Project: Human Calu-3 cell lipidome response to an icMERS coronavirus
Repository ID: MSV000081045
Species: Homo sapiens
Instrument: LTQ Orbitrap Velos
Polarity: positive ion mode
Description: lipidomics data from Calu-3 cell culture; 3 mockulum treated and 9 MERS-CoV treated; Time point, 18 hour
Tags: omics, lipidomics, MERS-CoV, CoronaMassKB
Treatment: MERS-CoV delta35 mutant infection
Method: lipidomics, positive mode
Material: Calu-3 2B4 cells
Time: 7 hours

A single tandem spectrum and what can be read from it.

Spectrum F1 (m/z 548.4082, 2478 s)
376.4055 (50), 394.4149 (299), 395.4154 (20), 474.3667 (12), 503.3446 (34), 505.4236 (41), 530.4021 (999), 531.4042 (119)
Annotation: Ion formula probably C29H59NO6P+. This scan alone may not settle the call.
